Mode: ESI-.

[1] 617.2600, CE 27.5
96.9589  71,
122.0364  14 "C7H6O2-•",
149.0235  72 "C8H5O3-",
150.0313  97 "C8H6O3-•",
164.0472  15 "C9H8O3-•",
165.0548  100 "C9H9O3-",
171.1017  13,
181.0499  40 "C9H9O4-",
182.0578  13 "C9H10O4-•",
195.0656  72 "C10H11O4-",
196.0733  38 "C10H12O4-•",
197.0814  24 "C10H13O4-",
211.0971  45 "C11H15O4-",
569.2390  64 "C31H37O10- (CH4O2 lost)"
Result: Ion C32H41O12-, likely [M-H]- of C32H42O12; structure open. (p = 0.77).

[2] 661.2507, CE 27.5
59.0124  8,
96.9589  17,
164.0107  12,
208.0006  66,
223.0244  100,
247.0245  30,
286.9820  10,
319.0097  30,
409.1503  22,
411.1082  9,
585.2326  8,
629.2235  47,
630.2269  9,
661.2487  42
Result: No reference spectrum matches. Candidate ion formulas, none certain: C34H37N4O10- (88% of fragment height). Precursor loses CH4O to 629.2235.

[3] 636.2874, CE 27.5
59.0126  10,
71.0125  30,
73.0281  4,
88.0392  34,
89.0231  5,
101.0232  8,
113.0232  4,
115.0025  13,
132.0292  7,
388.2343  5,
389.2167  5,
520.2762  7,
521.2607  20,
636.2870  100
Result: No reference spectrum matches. No formula scored well.

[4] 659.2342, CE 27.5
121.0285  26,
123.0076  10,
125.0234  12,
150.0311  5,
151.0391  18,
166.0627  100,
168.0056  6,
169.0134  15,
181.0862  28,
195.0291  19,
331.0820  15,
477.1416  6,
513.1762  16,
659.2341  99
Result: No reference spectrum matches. No formula scored well. Precursor loses C6H10O4 to 513.1762. Low-mass fragments fit 150.0311 C6H4N3O2-.

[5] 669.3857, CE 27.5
149.0598  6,
150.0676  46,
163.0755  11 "C10H11O2-",
164.0834  7 "C10H12O2-•",
178.0992  3,
179.1069  13 "C11H15O2-",
327.2171  5 "C18H31O5-",
446.3035  10 "C27H42O5-•",
461.3270  12 "C28H45O5-",
489.3209  3 "C29H45O6-",
506.3244  3,
507.3324  30 "C29H47O7-",
508.3360  5,
669.3856  100 "C35H57O12- (precursor)"
Result: Ion C35H57O12-, likely [M-H]- of C35H58O12; structure open. (p = 0.98).

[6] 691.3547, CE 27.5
59.0125  17,
71.0126  14,
89.0231  11,
101.0234  9,
113.0232  5,
119.0339  4,
125.0234  5,
195.1382  7 "C12H19O2-",
223.1344  6 "C13H19O3-",
275.2017  4 "C18H27O2-",
293.2123  100 "C18H29O3-",
294.2158  8,
397.1350  22 "C15H25O12-",
415.1456  23 "C15H27O13-"
Result: Best ion formula, uncertain: C33H55O15-. (p = 0.80).

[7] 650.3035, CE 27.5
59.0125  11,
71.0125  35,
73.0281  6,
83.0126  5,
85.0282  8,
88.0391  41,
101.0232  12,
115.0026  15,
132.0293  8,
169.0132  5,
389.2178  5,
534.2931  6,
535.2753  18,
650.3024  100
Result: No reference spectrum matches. No formula scored well.

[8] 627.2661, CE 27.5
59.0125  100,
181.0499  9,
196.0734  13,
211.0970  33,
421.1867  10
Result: Best ion formula, uncertain: C30H43O14-.

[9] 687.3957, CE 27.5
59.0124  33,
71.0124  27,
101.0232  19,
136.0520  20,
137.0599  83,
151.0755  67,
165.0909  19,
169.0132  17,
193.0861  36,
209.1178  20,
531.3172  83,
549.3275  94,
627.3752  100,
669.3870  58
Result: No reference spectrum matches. No formula scored well. Precursor loses H2O to 669.3870, C2H4O2 to 627.3752.

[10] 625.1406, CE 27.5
139.0026  7,
151.0025  10,
165.9898  8,
178.9981  9,
243.0290  10 "C13H7O5-",
255.0293  7,
270.0161  6,
271.0245  36,
287.0194  14,
288.0259  7,
299.0194  39,
316.0221  64 "C15H8O8-•",
317.0293  29 "C15H9O8-",
625.1409  100 "C27H29O17- (precursor)"
Result: Likely myricetin-3-rutinoside, CC1OC(OCC2OC(Oc3c(-c4cc(O)c(O)c(O)c4)oc4cc(O)cc(O)c4c3=O)C(O)C(O)C2O)C(O)C(O)C1O or a close isomer (C27H30O17, [M-H]-). (p = 0.78).

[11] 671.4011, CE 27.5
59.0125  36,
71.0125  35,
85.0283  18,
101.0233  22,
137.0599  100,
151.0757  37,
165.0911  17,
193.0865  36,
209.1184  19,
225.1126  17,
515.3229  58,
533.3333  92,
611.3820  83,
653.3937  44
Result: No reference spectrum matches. Candidate ion formulas, none certain: C36H55N4O8- (93% of fragment height). Precursor loses C2H4O2 to 611.3820.

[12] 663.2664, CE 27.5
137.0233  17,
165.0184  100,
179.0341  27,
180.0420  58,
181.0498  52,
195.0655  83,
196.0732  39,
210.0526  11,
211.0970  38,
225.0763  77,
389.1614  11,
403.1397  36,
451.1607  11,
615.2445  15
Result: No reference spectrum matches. Candidate ion formulas, none certain: C34H39N4O10- (98% of fragment height).

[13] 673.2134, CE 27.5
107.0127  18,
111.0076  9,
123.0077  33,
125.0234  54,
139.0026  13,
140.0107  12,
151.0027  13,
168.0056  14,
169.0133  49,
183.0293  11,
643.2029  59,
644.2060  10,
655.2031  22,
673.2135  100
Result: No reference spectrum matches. No formula scored well. Precursor loses H2O to 655.2031, CH2O to 643.2029.

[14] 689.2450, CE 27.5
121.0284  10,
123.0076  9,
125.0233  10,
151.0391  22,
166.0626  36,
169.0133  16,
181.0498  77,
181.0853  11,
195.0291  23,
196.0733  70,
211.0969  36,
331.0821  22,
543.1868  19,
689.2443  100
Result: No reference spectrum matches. No formula scored well. Precursor loses C6H10O4 to 543.1868.

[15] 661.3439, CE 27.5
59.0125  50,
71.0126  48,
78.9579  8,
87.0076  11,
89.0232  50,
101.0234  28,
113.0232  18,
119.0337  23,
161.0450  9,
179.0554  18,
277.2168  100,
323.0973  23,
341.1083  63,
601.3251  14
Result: Best ion formula, uncertain: C32H53O14-. This spectrum alone may not be enough to confirm it.

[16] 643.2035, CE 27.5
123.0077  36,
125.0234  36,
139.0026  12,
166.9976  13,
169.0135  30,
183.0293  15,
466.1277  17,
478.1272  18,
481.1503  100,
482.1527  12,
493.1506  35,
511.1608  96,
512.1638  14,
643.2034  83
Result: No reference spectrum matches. No formula scored well. Precursor loses C5H8O4 to 511.1608, C6H10O5 to 481.1503.

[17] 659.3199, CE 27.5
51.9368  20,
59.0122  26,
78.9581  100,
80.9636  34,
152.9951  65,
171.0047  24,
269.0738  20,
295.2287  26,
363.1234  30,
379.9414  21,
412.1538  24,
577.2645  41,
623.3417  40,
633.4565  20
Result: Best ion formula, uncertain: C32H52O12P-.

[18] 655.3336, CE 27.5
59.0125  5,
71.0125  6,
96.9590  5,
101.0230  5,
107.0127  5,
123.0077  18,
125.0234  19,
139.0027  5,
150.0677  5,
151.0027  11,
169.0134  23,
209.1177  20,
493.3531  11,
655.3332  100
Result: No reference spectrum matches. Candidate ion formulas, none certain: C34H47N4O9- (96% of fragment height).

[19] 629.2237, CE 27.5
208.0007  7,
209.0086  6 "C9H5O6-",
258.9883  7,
271.0241  10,
286.9839  10,
299.1281  6 "C18H19O4-",
319.0098  16,
343.1185  11 "C19H19O6-",
383.1139  15 "C21H19O7-",
427.1037  12 "C22H19O9-",
459.1298  100 "C23H23O10-",
460.1328  12,
569.2023  14 "C30H33O11- (C2H4O2 lost)",
601.2307  8 "C31H37O12- (CO lost)"
Result: Best ion formula, uncertain: C32H37O13-. (p = 0.55).

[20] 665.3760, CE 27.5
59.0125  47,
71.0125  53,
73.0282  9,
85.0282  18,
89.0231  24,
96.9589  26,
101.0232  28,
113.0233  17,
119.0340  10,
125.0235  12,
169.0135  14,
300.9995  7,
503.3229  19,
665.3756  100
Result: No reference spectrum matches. Candidate ion formulas, none certain: C33H53N4O10- (87% of fragment height). Precursor loses C6H10O5 to 503.3229.

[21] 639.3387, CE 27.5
59.0125  23,
71.0125  22,
101.0233  18,
125.0960  16,
171.1018  63 "C9H15O3-",
209.1177  17 "C12H17O3-",
211.1334  20 "C12H19O3-",
233.1542  44 "C15H21O2-",
249.1493  33 "C15H21O3-",
385.2380  32 "C24H33O4-",
403.2486  46 "C24H35O5-",
621.3272  100 "C33H49O11- (H2O lost)",
622.3315  16,
639.3378  50 "C33H51O12- (precursor)"
Result: Best ion formula, uncertain: C33H51O12-. (p = 0.63).

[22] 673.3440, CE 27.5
83.0490  5,
163.1120  4,
209.1177  100 "C12H17O3-",
210.1211  6,
227.1284  14 "C12H19O4-",
253.0927  6 "C9H17O8-"
Result: Probably MGDG 24:4;O4, C33H54O14, as [M-H]-. (p = 0.75).

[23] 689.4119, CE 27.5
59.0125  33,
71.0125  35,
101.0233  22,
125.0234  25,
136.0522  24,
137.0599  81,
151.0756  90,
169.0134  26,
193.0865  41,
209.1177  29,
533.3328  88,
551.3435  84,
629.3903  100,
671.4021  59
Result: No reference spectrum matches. Candidate ion formulas, none certain: C36H57N4O9- (97% of fragment height). Precursor loses H2O to 671.4021, C2H4O2 to 629.3903.

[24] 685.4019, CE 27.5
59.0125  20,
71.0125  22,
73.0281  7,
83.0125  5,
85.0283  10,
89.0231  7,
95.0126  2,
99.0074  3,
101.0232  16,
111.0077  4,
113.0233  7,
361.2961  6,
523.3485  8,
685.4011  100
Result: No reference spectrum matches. Candidate ion formulas, none certain: C33H57N4O11- (97% of fragment height). Precursor loses C6H10O5 to 523.3485, C12H20O10 to 361.2961.

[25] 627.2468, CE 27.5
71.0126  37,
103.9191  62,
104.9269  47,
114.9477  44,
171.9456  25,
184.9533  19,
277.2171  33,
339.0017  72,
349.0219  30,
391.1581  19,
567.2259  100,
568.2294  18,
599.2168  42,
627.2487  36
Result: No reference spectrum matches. No formula scored well. Precursor loses C2H4 to 599.2168, C2H4O2 to 567.2259.

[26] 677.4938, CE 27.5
81.0333  9 "C3H3N3-•",
83.0490  22,
125.0710  1,
207.1495  2 "C12H19N2O-",
224.1763  3 "C12H22N3O-",
225.1604  13 "C12H21N2O2-",
242.1875  1 "C12H24N3O2-",
341.2931  1 "C18H37N4O2-",
367.2693  1,
433.3163  1,
450.3453  2 "C24H44N5O3-",
451.3290  7 "C24H43N4O4-",
659.4879  1 "C36H63N6O5- (H2O lost)",
677.4965  100 "C36H65N6O6- (precursor)"
Result: Best ion formula, uncertain: C36H65N6O6-. (p = 0.81).

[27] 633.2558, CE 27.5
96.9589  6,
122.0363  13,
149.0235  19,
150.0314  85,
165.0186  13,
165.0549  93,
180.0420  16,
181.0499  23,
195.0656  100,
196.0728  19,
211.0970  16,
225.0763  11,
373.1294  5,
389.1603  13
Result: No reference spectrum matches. Candidate ion formulas, none certain: C33H37N4O9- (92% of fragment height). Low-mass fragments fit 150.0314 C6H4N3O2-, 122.0363 C5H4N3O-.

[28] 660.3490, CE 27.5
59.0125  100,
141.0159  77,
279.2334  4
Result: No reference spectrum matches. Candidate ion formulas, none certain: C34H50N3O10- (95% of fragment height).

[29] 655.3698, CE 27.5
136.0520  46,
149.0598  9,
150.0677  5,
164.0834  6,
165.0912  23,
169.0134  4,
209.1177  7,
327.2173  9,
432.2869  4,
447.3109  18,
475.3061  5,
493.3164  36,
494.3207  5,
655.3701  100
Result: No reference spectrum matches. No formula scored well. Precursor loses C6H10O5 to 493.3164, C6H12O6 to 475.3061.
